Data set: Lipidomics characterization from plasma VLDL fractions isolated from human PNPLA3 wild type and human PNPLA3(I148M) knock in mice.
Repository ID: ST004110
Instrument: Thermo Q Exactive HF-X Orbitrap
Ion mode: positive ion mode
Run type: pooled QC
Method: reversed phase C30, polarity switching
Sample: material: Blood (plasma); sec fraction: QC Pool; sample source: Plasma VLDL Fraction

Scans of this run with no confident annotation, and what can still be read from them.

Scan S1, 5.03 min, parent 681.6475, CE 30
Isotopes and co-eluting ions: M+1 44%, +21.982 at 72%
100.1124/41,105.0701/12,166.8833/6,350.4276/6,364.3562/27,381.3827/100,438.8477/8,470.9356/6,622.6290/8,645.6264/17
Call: The ion is C42H85N2O4+.

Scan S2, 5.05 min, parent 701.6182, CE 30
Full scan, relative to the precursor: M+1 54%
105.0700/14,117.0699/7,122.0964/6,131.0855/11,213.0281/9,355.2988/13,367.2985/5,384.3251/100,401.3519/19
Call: Tentative composition C44H81N2O4+.

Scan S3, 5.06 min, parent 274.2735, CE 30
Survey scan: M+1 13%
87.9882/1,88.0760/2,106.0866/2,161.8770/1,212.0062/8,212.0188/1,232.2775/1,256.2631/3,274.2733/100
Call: The ion is C16H36NO2+.

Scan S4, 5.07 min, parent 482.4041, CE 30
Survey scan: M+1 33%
89.0601/100,133.0858/62,177.1117/16,195.1221/6 C8H19O5+,283.1750/5 C12H27O7+
Call: Ion C25H56NO7+, likely [M+NH4]+ of C25H52O7; structure open.
Candidates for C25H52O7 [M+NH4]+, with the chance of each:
  0.27 CCCCCCCCCCCCCOCCOCCOCCOCCOCCOCCO
  0.08 CCCCCCCCCCCC(C)OCCOCCOCCOCCOCCOCCO (in silico)
  0.65 none of these

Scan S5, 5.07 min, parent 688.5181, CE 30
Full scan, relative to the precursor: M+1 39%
50.0021/7,89.0600/100 C4H9O2+,133.0856/65 C6H13O3+,177.1117/10 C8H17O4+,219.8177/10,261.0422/10,289.0326/7,416.4898/8,583.4400/8,624.4377/8
Call: Tentatively CCCCCCCCCCCCOCCOCCOCCOCCOCCOCCOCCOCCOCCOCCOCCO or a related isomer (C34H70O12, [M+NH4]+).
Candidates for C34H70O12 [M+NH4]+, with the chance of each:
  0.39 CCCCCCCCCCCCOCCOCCOCCOCCOCCOCCOCCOCCOCCOCCOCCO
  0.61 none of these

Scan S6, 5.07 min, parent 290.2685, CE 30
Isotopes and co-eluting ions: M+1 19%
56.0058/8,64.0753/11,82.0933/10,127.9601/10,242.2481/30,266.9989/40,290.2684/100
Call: Tentative composition C16H36NO3+. This scan alone may not settle the call.

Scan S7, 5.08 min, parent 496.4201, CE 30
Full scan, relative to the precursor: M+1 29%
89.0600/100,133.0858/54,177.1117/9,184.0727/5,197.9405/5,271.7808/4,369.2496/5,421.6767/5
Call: Tentatively 3,6,9,12,15,18-Hexaoxadotriacontan-1-ol, CCCCCCCCCCCCCCOCCOCCOCCOCCOCCOCCO or a related isomer (C26H54O7, [M+NH4]+).
Candidates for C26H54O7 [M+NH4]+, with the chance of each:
  0.28 3,6,9,12,15,18-Hexaoxadotriacontan-1-ol, CCCCCCCCCCCCCCOCCOCCOCCOCCOCCOCCO
  0.72 none of these

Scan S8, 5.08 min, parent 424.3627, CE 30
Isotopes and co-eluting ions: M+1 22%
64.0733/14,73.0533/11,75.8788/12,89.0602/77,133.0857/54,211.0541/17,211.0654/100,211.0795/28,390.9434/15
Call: The ion is C22H50NO6+. This scan alone may not settle the call. Some main peaks are unassigned, so the spectrum may be mixed.

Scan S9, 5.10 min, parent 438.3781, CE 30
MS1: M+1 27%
53.0826/7,89.0600/100,110.9292/6,133.0857/91,154.1843/7,177.1119/9,239.1488/27 C10H23O6+,239.8652/6,377.8440/7
Call: Ion C23H52NO6+, likely [M+NH4]+ of C23H48O6; structure open.
Candidates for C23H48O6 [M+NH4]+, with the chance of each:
  0.13 2-[2-[2-[2-(2-tridecoxyethoxy)ethoxy]ethoxy]ethoxy]ethanol, CCCCCCCCCCCCCOCCOCCOCCOCCOCCO
  0.08 CCCCCCCCCCCC(C)OCCOCCOCCOCCOCCO (in silico)
  0.03 CCCCCCCC(CCCCC)OCCOCCOCCOCCOCCO
  0.76 none of these

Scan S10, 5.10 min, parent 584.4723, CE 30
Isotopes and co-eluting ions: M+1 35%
89.0601/100 C4H9O2+,133.0858/59 C6H13O3+,158.1239/5,177.1118/14 C8H17O4+,210.0519/5,210.0680/6,210.0839/9,210.1711/44,210.1844/18,210.1930/7
Call: Tentative composition C30H66NO9+. This spectrum alone may not be enough to confirm it.
Candidates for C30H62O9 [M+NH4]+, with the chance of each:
  0.26 CCCCCCCCCCCCCCOCCOCCOCCOCCOCCOCCOCCOCCO
  0.74 none of these

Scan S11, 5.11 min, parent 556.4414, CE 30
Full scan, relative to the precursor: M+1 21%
59.9995/8,89.0601/100 C4H9O2+,114.1462/8,133.0858/54 C6H13O3+,316.9838/8,409.4830/8,447.1419/8
Call: Ion C28H62NO9+, likely [M+NH4]+ of C28H58O9; structure open. Likely class: Organooxygen compounds.
Candidates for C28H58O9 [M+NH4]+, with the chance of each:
  0.46 Octaethylene glycol monododecyl ether, CCCCCCCCCCCCOCCOCCOCCOCCOCCOCCOCCOCCO
  0.13 CCCCCCOCCOCCOCCOCCOCCOCCOCCOCCOCCCCCC
  0.08 CCCCCCCOCCOCCOCCOCCOCCOCCOCCOCCOCCCCC
  0.33 none of these

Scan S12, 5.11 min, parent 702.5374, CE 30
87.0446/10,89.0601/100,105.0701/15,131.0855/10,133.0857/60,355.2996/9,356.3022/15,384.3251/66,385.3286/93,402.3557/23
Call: By mass alone: 133.0857 C6H13O3+, 131.0855 C10H11+, 105.0701 C8H9+, 89.0601 C4H9O2+, 87.0446 C4H7O2+. Possible markers: 133.0857 (polyethylene glycol unit), 89.0601 (polyethylene glycol unit). No formula scored well. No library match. The spectrum may be mixed.

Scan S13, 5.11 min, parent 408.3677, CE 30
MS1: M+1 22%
50.9116/12,54.9834/13,70.0180/15,81.0190/15 CH5O4+,89.0600/100,96.0645/13,133.0859/66,157.7995/13,162.1776/14,195.1225/33 C8H19O5+
Call: Tentatively 2-[2-[2-(2-tetradecoxyethoxy)ethoxy]ethoxy]ethanol, CCCCCCCCCCCCCCOCCOCCOCCOCCO or a related isomer (C22H46O5, [M+NH4]+).
Candidates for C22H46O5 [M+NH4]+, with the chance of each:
  0.36 2-[2-[2-(2-tetradecoxyethoxy)ethoxy]ethoxy]ethanol, CCCCCCCCCCCCCCOCCOCCOCCOCCO
  0.64 none of these

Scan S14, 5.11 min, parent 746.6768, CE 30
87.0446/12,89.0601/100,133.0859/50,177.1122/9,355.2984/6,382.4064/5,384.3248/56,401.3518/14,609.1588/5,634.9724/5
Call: By mass alone: 133.0859 C6H13O3+, 89.0601 C4H9O2+, 87.0446 C4H7O2+. Possible markers: 133.0859 (polyethylene glycol unit), 89.0601 (polyethylene glycol unit). No formula scored well. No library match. The spectrum may be mixed.

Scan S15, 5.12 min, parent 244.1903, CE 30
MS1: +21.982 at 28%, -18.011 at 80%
90.9913/36,93.0701/44 C7H9+,137.1185/41,142.8560/39,154.1230/49 C9H16NO+ (C4H10O2 lost),163.1480/100 C12H19+ (CH7NO3 lost),198.8825/34,204.1945/40
Call: Tentative composition C13H26NO3+.

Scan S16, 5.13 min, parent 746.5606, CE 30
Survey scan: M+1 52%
87.0444/12 C4H7O2+,89.0600/100 C4H9O2+,105.0703/7 C8H9+,133.0858/62 C6H13O3+,210.7533/36,210.7662/24,355.2991/11 C25H39O+,384.3253/56 C26H42NO+,385.3276/7,401.3515/16
Call: Tentative composition C37H80NO13+. This scan alone may not settle the call.

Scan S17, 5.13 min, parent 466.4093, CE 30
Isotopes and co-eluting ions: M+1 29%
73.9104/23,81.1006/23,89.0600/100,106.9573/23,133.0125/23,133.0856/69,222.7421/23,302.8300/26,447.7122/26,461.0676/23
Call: By mass alone: 133.0856 C6H13O3+, 89.0600 C4H9O2+. Possible markers: 133.0856 (polyethylene glycol unit), 89.0600 (polyethylene glycol unit). No formula scored well. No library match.

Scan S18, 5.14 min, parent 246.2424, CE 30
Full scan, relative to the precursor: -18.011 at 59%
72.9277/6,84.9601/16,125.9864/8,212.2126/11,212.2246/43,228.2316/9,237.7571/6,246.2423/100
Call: Tentative composition C14H32NO2+.

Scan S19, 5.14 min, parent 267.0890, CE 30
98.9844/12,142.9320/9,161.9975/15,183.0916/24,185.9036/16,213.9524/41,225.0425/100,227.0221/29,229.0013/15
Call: Reads as siloxane background ion. The spectrum may be mixed.

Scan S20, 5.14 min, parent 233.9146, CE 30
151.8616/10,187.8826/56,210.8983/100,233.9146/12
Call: Reads as inorganic or metal-containing ion.

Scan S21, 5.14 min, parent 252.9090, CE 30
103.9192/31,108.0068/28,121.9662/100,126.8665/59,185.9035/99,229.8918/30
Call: Reads as inorganic or metal-containing ion.

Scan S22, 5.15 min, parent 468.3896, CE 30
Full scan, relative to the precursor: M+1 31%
89.0600/100,133.0858/83,167.9858/9,177.1120/8,192.0838/9,211.8339/33,211.8466/46,211.9226/10,283.1755/10 C12H27O7+,325.1237/8
Call: Tentative composition C24H54NO7+. This scan alone may not settle the call.
Candidates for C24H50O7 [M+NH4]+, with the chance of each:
  0.22 Hexaethylene glycol monododecyl ether, CCCCCCCCCCCCOCCOCCOCCOCCOCCOCCO
  0.78 none of these

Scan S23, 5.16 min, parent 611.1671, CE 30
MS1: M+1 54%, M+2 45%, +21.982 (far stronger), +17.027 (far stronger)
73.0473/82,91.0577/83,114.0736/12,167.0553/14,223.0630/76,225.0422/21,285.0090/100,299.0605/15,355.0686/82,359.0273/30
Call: Reads as siloxane background ion.

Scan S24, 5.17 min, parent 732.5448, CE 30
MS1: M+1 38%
73.9748/10,89.0601/100 C4H9O2+,133.0857/55 C6H13O3+,169.0094/11,367.4186/10,379.9220/10,384.3253/44 C26H42NO+,384.6821/10,401.3519/12,471.1447/11
Call: Tentative composition C36H78NO13+. This scan alone may not settle the call.

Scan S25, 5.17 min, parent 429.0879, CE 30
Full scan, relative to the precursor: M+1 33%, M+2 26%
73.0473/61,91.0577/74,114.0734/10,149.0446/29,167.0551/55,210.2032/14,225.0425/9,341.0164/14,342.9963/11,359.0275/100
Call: Reads as siloxane background ion.

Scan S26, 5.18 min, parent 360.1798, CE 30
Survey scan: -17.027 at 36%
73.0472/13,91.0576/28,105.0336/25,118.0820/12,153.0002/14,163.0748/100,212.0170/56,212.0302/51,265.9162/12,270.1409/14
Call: Tentative composition C20H26NO5+. Some main peaks are unassigned, so the spectrum may be mixed.

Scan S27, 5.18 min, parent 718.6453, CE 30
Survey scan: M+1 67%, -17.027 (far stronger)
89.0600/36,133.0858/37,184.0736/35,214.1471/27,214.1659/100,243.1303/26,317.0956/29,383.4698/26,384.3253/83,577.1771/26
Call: By mass alone: 133.0858 C6H13O3+, 89.0600 C4H9O2+. Possible markers: 133.0858 (polyethylene glycol unit), 89.0600 (polyethylene glycol unit). No formula scored well. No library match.

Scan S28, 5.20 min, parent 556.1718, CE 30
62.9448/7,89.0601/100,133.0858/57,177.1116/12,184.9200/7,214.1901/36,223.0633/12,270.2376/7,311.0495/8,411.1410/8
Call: By mass alone: 133.0858 C6H13O3+, 89.0601 C4H9O2+. Possible markers: 133.0858 (polyethylene glycol unit), 89.0601 (polyethylene glycol unit). No formula scored well. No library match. The spectrum may be mixed.

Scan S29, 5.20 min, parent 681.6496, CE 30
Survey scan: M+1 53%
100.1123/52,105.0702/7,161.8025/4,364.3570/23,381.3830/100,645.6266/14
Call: The ion is C42H85N2O4+.

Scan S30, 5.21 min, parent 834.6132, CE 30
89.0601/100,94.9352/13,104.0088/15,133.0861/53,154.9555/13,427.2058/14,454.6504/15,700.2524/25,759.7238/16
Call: By mass alone: 133.0861 C6H13O3+, 89.0601 C4H9O2+. Possible markers: 133.0861 (polyethylene glycol unit), 89.0601 (polyethylene glycol unit). No formula scored well. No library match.
